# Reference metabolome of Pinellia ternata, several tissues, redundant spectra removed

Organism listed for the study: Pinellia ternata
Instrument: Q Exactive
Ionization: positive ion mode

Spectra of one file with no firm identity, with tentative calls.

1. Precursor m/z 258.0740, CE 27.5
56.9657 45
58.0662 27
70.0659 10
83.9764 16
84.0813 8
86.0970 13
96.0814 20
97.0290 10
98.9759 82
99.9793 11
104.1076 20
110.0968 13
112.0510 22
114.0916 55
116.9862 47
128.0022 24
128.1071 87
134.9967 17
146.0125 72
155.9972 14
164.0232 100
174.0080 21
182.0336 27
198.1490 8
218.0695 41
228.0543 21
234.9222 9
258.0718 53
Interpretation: Small ions: 114.0916 C6H12NO+, 112.0510 C4H6N3O+, 104.1076 C5H14NO+, 97.0290 C5H5O2+, 96.0814 C6H10N+, 86.0970 C5H12N+, 84.0813 C5H10N+. Possible markers: 104.1076 (choline). No formula scored well. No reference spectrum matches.

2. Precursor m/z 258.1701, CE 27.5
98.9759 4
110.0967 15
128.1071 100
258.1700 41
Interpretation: Best ion formula, uncertain: C13H24NO4+.
Peaks:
  110.0967 C7H12N+
  128.1071 C7H14NO+
  258.1700 C13H24NO4+ precursor

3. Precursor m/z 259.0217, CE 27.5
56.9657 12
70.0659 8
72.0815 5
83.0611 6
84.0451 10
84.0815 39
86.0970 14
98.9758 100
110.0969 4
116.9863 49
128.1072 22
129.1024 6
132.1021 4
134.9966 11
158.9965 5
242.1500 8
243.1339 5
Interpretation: No formula scored well. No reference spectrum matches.

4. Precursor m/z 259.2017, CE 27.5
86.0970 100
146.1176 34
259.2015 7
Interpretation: [M+H]+ of C13H26N2O3; a weak lead is Leu-leu-ome, COC(=O)C(CC(C)C)NC(=O)C(N)CC(C)C or something close to it.
Chance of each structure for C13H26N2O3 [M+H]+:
  Leu-leu-ome, COC(=O)C(CC(C)C)NC(=O)C(N)CC(C)C 52%
  something else 48%
Peaks:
  86.0970 C5H12N+
  146.1176 C7H16NO2+
  259.2015 C13H27N2O3+ precursor

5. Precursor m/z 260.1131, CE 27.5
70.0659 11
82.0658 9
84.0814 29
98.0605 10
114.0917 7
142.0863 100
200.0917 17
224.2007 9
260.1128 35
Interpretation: Likely formula C11H17NO6 ([M+H]+, ion C11H18NO6+).
Peaks:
  70.0659 C4H8N+
  82.0658 C5H8N+
  84.0814 C5H10N+
  98.0605 C5H8NO+
  114.0917 C6H12NO+
  142.0863 C7H12NO2+
  200.0917 C9H14NO4+ loss of C2H4O2
  260.1128 C11H18NO6+ precursor

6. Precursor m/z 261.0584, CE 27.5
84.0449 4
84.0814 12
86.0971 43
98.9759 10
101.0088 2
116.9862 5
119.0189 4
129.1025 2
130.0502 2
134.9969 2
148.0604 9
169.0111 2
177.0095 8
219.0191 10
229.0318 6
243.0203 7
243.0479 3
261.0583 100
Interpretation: Neutral losses: CH4O to 229.0318. Small ions: 84.0449 C4H6NO+. No formula scored well. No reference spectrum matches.

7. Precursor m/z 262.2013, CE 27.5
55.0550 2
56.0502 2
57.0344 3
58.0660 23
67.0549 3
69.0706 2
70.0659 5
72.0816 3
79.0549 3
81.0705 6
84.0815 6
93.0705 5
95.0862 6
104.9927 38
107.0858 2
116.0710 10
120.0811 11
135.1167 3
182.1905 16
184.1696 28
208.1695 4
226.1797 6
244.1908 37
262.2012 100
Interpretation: Best ion formula, uncertain: C13H28NO4+.
Peaks:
  55.0550 C4H7+
  56.0502 C3H6N+
  57.0344 C3H5O+
  58.0660 C3H8N+
  67.0549 C5H7+
  69.0706 C5H9+
  70.0659 C4H8N+
  72.0816 C4H10N+
  79.0549 C6H7+
  81.0705 C6H9+
  84.0815 C5H10N+
  93.0705 C7H9+
  95.0862 C7H11+
  107.0858 C8H11+
  116.0710 C5H10NO2+
  120.0811 C8H10N+
  135.1167 C10H15+
  182.1905 C12H24N+ loss of CH4O4
  184.1696 C11H22NO+ loss of C2H6O3
  208.1695 C13H22NO+ loss of 3 H2O
  226.1797 C13H24NO2+ loss of 2 H2O
  244.1908 C13H26NO3+ loss of H2O
  262.2012 C13H28NO4+ precursor

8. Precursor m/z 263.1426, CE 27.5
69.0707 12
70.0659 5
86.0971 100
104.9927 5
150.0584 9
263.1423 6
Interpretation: Likely formula C11H22N2O3S ([M+H]+, ion C11H23N2O3S+). Class: Carboxylic acids and derivatives.
Chance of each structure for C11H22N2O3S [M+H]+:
  Leu-met, CSCCC(NC(=O)C(N)CC(C)C)C(=O)O 17%
  H-Ile-Met-OH, CCC(C)C(N)C(=O)NC(CCSC)C(=O)O 7%
  something else 76%
Peaks:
  69.0707 C5H9+
  70.0659 C4H8N+
  86.0971 C5H12N+
  150.0584 C5H12NO2S+
  263.1423 C11H23N2O3S+ precursor

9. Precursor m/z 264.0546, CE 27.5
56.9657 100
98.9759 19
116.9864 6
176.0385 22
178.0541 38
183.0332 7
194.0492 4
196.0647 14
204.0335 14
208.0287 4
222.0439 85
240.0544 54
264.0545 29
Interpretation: Probably not a sample metabolite as such: calcium adduct ion, CaC11H14NO4+.

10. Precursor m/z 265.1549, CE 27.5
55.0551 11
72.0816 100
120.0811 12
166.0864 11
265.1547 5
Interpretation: Likely Valylphenylalanine, CC(C)C(N)C(=O)NC(Cc1ccccc1)C(=O)O or a close isomer (C14H20N2O3, [M+H]+).
Chance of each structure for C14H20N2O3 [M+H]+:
  Valylphenylalanine, CC(C)C(N)C(=O)NC(Cc1ccccc1)C(=O)O 77%
  something else 23%
Peaks:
  55.0551 C4H7+
  72.0816 C4H10N+
  120.0811 C8H10N+
  166.0864 C9H12NO2+ loss of C5H9NO
  265.1547 C14H21N2O3+ precursor

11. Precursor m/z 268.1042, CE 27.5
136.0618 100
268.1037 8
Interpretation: [M+H]+ of C10H13N5O4; a weak lead is Adenosine, Nc1ncnc2c1ncn2C1OC(CO)C(O)C1O or something close to it.
Chance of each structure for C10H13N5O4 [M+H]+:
  Adenosine, Nc1ncnc2c1ncn2C1OC(CO)C(O)C1O 43%
  something else 57%
Peaks:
  136.0618 C5H6N5+
  268.1037 C10H14N5O4+ precursor

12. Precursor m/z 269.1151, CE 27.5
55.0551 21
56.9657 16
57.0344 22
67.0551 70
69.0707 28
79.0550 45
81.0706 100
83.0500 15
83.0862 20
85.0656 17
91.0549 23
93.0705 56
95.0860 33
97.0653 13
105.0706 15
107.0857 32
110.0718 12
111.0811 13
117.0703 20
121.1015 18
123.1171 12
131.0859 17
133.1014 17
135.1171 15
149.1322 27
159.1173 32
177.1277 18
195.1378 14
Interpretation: Small ions: 159.1173 C12H15+, 149.1322 C11H17+, 135.1171 C10H15+, 133.1014 C10H13+, 131.0859 C10H11+, 123.1171 C9H15+, 121.1015 C9H13+, 117.0703 C9H9+, 111.0811 C7H11O+, 110.0718 C5H8N3+, 107.0857 C8H11+, 97.0653 C6H9O+, 95.0860 C7H11+, 93.0705 C7H9+, 91.0549 C7H7+. Possible markers: 91.0549 (benzyl or tropylium). No formula scored well. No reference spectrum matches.

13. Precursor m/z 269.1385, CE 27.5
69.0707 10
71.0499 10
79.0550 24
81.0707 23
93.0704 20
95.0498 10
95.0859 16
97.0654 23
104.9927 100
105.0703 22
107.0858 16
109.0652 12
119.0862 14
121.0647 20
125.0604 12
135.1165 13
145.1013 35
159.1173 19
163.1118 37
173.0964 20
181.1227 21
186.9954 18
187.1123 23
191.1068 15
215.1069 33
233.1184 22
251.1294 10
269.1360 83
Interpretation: Neutral losses: 2 H2O to 233.1184, 3 H2O to 215.1069, C6H10O5 to 107.0858. Small ions: 163.1118 C11H15O+, 159.1173 C12H15+, 145.1013 C11H13+, 135.1165 C10H15+, 125.0604 C7H9O2+, 121.0647 C8H9O+, 119.0862 C9H11+, 109.0652 C7H9O+, 107.0858 C8H11+, 105.0703 C8H9+, 97.0654 C6H9O+, 95.0859 C7H11+, 93.0704 C7H9+. No formula scored well. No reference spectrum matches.

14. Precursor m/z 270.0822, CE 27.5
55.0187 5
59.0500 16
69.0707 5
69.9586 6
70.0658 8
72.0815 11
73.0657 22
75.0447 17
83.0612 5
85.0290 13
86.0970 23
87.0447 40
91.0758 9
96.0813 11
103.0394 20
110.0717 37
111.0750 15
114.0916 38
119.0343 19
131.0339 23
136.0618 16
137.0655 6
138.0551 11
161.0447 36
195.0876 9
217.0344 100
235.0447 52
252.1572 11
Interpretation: Best ion formula, uncertain: C8H16NO9+.
Peaks:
  55.0187 C3H3O+
  59.0500 C3H7O+
  69.0707 C5H9+
  70.0658 C4H8N+
  72.0815 C4H10N+
  73.0657 C4H9O+
  75.0447 C3H7O2+
  85.0290 C4H5O2+
  86.0970 C5H12N+
  87.0447 C4H7O2+
  91.0758 C4H11O2+
  96.0813 C6H10N+
  103.0394 C4H7O3+
  114.0916 C6H12NO+
  119.0343 C4H7O4+
  131.0339 C5H7O4+
  138.0551 C7H8NO2+
  161.0447 C6H9O5+
  217.0344 C8H9O7+ loss of 2 H2O + NH3
  235.0447 C8H11O8+ loss of H2O + NH3

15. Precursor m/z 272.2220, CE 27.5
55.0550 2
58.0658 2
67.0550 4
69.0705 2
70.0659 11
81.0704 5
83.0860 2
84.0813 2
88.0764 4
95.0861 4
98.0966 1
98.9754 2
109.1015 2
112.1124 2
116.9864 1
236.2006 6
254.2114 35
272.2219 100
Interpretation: Tentatively COC(=O)CCCCCCCC1CCC(O)C(C)N1 (C15H29NO3, [M+H]+).
Chance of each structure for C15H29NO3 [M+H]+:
  COC(=O)CCCCCCCC1CCC(O)C(C)N1 64%
  something else 36%
Peaks:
  55.0550 C4H7+
  58.0658 C3H8N+
  67.0550 C5H7+
  69.0705 C5H9+
  70.0659 C4H8N+
  81.0704 C6H9+
  83.0860 C6H11+
  84.0813 C5H10N+
  88.0764 C4H10NO+
  95.0861 C7H11+
  98.0966 C6H12N+
  109.1015 C8H13+
  112.1124 C7H14N+
  236.2006 C15H26NO+ loss of 2 H2O
  254.2114 C15H28NO2+ loss of H2O
  272.2219 C15H30NO3+ precursor

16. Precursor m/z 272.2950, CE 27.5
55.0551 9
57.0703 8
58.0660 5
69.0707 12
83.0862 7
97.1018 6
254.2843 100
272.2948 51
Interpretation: Tentatively the lipid SPB 17:0;O (C17H37NO, [M+H]+).
Peaks:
  55.0551 C4H7+
  57.0703 C4H9+
  58.0660 C3H8N+
  69.0707 C5H9+
  83.0862 C6H11+
  97.1018 C7H13+
  254.2843 C17H36N+ loss of H2O
  272.2948 C17H38NO+ precursor

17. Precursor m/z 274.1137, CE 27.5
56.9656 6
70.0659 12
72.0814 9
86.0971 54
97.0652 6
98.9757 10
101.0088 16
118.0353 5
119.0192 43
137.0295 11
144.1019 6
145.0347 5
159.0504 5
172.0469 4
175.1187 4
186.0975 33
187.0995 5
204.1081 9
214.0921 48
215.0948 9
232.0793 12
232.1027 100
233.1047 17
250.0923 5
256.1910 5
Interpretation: Neutral losses: C2H2O to 232.1027, C2H4O2 to 214.0921. No formula scored well. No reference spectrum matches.

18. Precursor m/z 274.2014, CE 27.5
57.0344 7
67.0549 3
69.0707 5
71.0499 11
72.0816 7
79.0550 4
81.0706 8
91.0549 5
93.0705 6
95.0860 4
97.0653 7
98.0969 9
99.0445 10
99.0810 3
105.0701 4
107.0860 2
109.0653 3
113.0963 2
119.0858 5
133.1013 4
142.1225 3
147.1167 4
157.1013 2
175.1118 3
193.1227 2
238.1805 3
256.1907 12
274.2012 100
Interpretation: Likely formula C14H27NO4 ([M+H]+, ion C14H28NO4+).
Peaks:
  57.0344 C3H5O+
  67.0549 C5H7+
  69.0707 C5H9+
  71.0499 C4H7O+
  72.0816 C4H10N+
  79.0550 C6H7+
  81.0706 C6H9+
  91.0549 C7H7+
  93.0705 C7H9+
  95.0860 C7H11+
  97.0653 C6H9O+
  98.0969 C6H12N+
  99.0445 C5H7O2+
  99.0810 C6H11O+
  105.0701 C8H9+
  107.0860 C8H11+
  109.0653 C7H9O+
  113.0963 C7H13O+
  119.0858 C9H11+
  133.1013 C10H13+
  142.1225 C8H16NO+
  147.1167 C11H15+
  157.1013 C12H13+
  175.1118 C12H15O+ loss of C2H13NO3
  193.1227 C12H17O2+ loss of C2H11NO2
  238.1805 C14H24NO2+ loss of 2 H2O
  256.1907 C14H26NO3+ loss of H2O
  274.2012 C14H28NO4+ precursor

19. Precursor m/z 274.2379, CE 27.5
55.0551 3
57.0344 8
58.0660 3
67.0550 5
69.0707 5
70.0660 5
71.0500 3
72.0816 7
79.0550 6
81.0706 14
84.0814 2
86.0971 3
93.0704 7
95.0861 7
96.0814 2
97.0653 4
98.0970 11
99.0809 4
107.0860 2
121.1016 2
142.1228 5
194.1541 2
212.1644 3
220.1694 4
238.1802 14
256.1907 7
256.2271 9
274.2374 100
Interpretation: Best ion formula, uncertain: C15H32NO3+.
Peaks:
  55.0551 C4H7+
  57.0344 C3H5O+
  58.0660 C3H8N+
  67.0550 C5H7+
  69.0707 C5H9+
  70.0660 C4H8N+
  71.0500 C4H7O+
  72.0816 C4H10N+
  79.0550 C6H7+
  81.0706 C6H9+
  84.0814 C5H10N+
  86.0971 C5H12N+
  93.0704 C7H9+
  95.0861 C7H11+
  96.0814 C6H10N+
  97.0653 C6H9O+
  98.0970 C6H12N+
  99.0809 C6H11O+
  107.0860 C8H11+
  121.1016 C9H13+
  142.1228 C8H16NO+
  194.1541 C12H20NO+ loss of C3H12O2
  212.1644 C12H22NO2+ loss of C3H10O
  256.2271 C15H30NO2+ loss of H2O
  274.2374 C15H32NO3+ precursor
